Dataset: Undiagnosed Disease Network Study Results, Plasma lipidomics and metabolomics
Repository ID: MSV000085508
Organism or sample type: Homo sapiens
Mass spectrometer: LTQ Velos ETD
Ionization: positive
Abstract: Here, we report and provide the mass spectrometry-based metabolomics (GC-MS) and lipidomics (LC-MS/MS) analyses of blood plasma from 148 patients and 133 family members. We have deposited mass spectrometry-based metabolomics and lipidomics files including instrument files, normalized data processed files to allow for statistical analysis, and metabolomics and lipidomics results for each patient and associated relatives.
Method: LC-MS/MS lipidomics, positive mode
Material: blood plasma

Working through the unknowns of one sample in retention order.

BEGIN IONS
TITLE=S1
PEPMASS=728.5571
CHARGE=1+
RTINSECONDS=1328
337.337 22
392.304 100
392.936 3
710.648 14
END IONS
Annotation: Tentatively the lipid PE 36:1 (C41H80NO8P, [M+H-H2O]+). (p = 0.59)

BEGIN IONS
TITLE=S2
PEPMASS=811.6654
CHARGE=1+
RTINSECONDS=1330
184.125 100
185.038 6
752.619 10 C44H85N2O5P+•
753.640 3
793.747 14
794.757 11
END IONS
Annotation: Likely the lipid SM 42:3;O2 (C47H91N2O6P, [M+H]+). A better scan would help confirm this. (p = 0.75)

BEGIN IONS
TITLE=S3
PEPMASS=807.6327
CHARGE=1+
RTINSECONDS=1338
146.982 11 C2H5NaO4P+
624.568 100
625.573 4
748.561 38 C42H80NNaO6P+ (C3H9N lost)
807.636 3 C45H89N2NaO6P+ precursor
END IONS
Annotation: Tentatively the lipid SM 40:2;O2 (C45H89N2O6P, [M+Na]+). (p = 0.51)

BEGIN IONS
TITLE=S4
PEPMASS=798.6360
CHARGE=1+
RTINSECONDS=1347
184.038 100 C11H6NO2+
656.675 6
657.643 13
738.673 8
739.640 10
END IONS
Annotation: C46H89NO7P+; most likely C46H88NO7P as [M+H]+. No structure assigned. Likely class: Glycerophospholipids. A better scan would help confirm this. (p = 0.80)

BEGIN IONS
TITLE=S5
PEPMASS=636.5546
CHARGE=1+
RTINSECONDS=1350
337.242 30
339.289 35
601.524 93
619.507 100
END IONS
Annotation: Best ion formula, uncertain: C39H74NO5+.

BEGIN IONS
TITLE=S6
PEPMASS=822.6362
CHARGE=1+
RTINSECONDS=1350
184.028 100 C8H9O3P+•
508.410 4
554.379 14
681.601 26
762.650 26
763.612 30
END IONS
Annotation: Tentatively the lipid PC O-40:5 (C48H88NO7P, [M+H]+). (p = 0.61)

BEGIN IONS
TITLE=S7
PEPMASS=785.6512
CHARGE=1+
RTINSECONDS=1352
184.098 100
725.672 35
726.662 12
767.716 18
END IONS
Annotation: Ion formula C45H90N2O6P+; adduct and structure open. A better scan would help confirm this.

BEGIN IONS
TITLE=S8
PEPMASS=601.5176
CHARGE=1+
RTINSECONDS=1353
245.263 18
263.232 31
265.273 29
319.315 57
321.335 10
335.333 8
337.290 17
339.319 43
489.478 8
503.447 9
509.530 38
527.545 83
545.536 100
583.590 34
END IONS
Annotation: Best ion formula, uncertain: C39H69O4+.

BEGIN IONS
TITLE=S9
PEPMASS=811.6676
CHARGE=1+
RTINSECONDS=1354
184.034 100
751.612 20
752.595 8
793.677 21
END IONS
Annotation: Best ion formula, uncertain: C47H92N2O6P+. A better scan would help confirm this. Some main peaks are unassigned, so the spectrum may be mixed.

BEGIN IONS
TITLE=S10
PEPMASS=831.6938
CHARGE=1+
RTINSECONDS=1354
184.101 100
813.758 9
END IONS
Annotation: Likely the lipid SM 42:1;O3 (C47H95N2O7P, [M+H]+). A better scan would help confirm this. (p = 0.73)

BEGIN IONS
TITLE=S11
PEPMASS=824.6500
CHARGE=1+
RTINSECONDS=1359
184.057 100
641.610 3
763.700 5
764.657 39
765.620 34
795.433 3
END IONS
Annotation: Best ion formula, uncertain: C48H91NO7P+. A better scan would help confirm this.

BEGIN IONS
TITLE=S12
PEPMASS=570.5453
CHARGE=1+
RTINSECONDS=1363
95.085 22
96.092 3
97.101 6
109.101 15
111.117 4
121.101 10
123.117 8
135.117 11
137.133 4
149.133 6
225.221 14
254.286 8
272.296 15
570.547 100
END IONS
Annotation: By mass alone: 149.133 C11H17+, 137.133 C10H17+, 135.117 C10H15+, 123.117 C9H15+, 121.101 C9H13+, 111.117 C8H15+, 109.101 C8H13+, 97.101 C7H13+, 95.085 C7H11+.

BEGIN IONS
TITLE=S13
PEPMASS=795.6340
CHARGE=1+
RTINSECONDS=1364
146.982 17 C2H5NaO4P+
572.577 3
612.569 100
613.573 23
736.562 36 C41H80NNaO6P+ (C3H9N lost)
737.565 9
END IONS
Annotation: C44H89N2NaO6P+; most likely C44H89N2O6P as [M+Na]+. No structure assigned. Likely class: Sphingolipids. (p = 0.78)

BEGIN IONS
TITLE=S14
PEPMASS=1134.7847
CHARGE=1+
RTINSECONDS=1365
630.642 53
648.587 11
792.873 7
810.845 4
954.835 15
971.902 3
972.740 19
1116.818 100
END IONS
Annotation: Ion formula C60H112NO18+; adduct and structure open. A better scan would help confirm this.

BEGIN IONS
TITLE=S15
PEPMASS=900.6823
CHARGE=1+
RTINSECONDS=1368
184.073 100 C5H15NO4P+
590.514 5 C37H68NO4+
717.664 3
839.759 7
840.687 48
841.699 21
881.944 6
882.724 6
END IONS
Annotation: Likely the lipid PC O-46:8 (C54H94NO7P, [M+H]+). (p = 0.73)

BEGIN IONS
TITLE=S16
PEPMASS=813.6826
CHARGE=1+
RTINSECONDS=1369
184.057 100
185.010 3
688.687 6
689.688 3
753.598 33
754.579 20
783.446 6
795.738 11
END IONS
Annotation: Best ion formula, uncertain: C47H94N2O6P+. A better scan would help confirm this. Some main peaks are unassigned, so the spectrum may be mixed.

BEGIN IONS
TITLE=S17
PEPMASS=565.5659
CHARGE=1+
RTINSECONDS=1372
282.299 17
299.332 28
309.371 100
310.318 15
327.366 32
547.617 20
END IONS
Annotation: Ion formula C36H73N2O2+; adduct and structure open. A better scan would help confirm this. Some main peaks are unassigned, so the spectrum may be mixed.

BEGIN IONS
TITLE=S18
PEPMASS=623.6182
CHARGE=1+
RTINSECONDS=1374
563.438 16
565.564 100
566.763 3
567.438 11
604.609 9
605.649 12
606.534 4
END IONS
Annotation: Likely inorganic or metal-containing ion. A better scan would help confirm this. (p = 0.78)

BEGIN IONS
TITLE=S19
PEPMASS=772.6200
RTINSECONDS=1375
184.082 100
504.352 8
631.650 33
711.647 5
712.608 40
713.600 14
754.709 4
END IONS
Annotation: Best ion formula, uncertain: C44H87NO7P+. A better scan would help confirm this.

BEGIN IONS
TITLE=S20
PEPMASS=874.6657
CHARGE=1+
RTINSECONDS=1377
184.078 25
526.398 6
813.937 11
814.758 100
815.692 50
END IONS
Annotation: Best ion formula, uncertain: C52H93NO7P+. A better scan would help confirm this. Some main peaks are unassigned, so the spectrum may be mixed.

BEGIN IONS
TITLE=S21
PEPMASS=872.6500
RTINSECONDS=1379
146.982 13 C2H5NaO4P+
667.603 15 C45H79O3+
689.584 42
813.578 100 C47H83NaO7P+ (C3H9N lost)
872.652 20 C50H92NNaO7P+ precursor
END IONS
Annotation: C50H92NNaO7P+; most likely C50H92NO7P as [M+Na]+. No structure assigned. Likely class: Glycerophospholipids. (p = 0.97)

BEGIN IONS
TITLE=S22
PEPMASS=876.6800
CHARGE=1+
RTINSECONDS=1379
184.006 100
185.079 6
526.322 3
527.314 4 C28H48O7P+
564.517 3
815.669 4
816.646 23
817.616 10
END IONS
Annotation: Best ion formula, uncertain: C52H95NO7P+. A better scan would help confirm this. (p = 0.64)

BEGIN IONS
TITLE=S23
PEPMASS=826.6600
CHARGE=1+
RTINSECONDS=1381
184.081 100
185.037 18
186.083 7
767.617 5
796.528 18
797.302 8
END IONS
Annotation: Best ion formula, uncertain: C48H91NO7P+. What was isolated is the M+2 isotope of that ion.

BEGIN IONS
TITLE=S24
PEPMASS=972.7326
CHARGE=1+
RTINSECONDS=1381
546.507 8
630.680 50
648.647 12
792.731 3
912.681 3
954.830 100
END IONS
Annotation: Ion formula C54H102NO13+; adduct and structure open. A better scan would help confirm this. Some main peaks are unassigned, so the spectrum may be mixed.

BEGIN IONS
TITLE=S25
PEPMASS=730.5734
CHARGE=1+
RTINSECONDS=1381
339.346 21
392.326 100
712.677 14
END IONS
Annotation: Best ion formula, uncertain: C41H81NO7P+. A better scan would help confirm this.

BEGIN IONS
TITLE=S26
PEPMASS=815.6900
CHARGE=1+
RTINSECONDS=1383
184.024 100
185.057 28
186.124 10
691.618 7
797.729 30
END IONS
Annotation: Best ion formula, uncertain: C47H94N2O6P+. What was isolated is the M+2 isotope of that ion.

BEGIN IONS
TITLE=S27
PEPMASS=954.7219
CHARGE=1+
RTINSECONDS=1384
252.269 14 C17H34N+
264.269 100 C18H34N+
265.272 7
282.279 14 C18H36NO+
612.609 5 C42H78NO+
614.624 7 C42H80NO+
630.619 6 C42H80NO2+
END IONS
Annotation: Tentatively the lipid Hex2Cer 42:2;O2 (C54H101NO13, [M+H-H2O]+). (p = 0.60)

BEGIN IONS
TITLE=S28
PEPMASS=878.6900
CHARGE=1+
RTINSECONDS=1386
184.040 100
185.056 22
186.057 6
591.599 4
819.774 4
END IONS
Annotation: Best ion formula, uncertain: C52H95NO7P+. What was isolated is the M+2 isotope of that ion.

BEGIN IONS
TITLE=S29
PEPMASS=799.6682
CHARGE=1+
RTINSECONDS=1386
184.065 100
739.647 11 C44H88N2O4P+ (C2H4O2 lost)
740.596 3
781.664 20
799.656 4
END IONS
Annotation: C46H92N2O6P+; most likely C46H91N2O6P as [M+H]+. No structure assigned. A better scan would help confirm this. (p = 0.81)
